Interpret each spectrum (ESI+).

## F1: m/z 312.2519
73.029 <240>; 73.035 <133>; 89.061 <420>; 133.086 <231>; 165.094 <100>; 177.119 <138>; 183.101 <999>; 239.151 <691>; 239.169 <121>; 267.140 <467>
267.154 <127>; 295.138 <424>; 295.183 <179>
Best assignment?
Main product ions: 183.101 C10H15O3+, 73.029 C3H5O2+. Tentatively NP-40, CC(C)(C)CC(C)(C)c1ccc(OCCOCCO)cc1 or a related isomer (C18H30O3, [M+NH4]+). tR 18.5 min.

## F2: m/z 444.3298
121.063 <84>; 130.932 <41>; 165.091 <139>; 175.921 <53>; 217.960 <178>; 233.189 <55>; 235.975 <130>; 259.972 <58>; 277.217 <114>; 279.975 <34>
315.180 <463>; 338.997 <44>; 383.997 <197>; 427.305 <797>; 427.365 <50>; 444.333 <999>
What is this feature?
Neutral losses: NH3 to 427.305. Tentatively CC(C)(C)CC(C)(C)c1ccc(OCCOCCOCCOCCOCCO)cc1 (C24H42O6, [M+NH4]+). A better scan would help confirm this. tR 18.5 min.
Structure candidates for C24H42O6 [M+NH4]+, most likely first: 68% CC(C)(C)CC(C)(C)c1ccc(OCCOCCOCCOCCOCCO)cc1 | 32% not listed

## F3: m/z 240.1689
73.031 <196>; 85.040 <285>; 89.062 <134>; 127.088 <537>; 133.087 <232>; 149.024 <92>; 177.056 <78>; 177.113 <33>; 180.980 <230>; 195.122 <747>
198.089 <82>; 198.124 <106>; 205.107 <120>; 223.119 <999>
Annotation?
Neutral losses: C3H6 to 198.124. No formula scored well. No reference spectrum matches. tR 18.5 min.

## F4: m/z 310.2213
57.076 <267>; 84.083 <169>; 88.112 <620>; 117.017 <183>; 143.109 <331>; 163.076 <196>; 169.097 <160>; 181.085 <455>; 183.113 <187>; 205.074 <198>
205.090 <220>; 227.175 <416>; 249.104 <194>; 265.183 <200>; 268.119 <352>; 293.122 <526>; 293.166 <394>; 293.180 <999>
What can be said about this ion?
Fragments with one fitting formula: 88.112 C5H14N+. No formula scored well. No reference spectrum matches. tR 18.8 min.

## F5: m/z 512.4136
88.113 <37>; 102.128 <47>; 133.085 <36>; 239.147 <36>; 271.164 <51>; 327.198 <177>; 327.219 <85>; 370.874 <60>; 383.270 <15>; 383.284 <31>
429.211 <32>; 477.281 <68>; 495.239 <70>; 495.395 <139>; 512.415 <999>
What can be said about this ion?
Tentative composition C26H58NO8+. tR 18.8 min.

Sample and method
Sample origin: Homo sapiens
Method: QTOF positive mode
Material: subcutaneous adipose tissue
Treatment: one hour after acute exercise
Data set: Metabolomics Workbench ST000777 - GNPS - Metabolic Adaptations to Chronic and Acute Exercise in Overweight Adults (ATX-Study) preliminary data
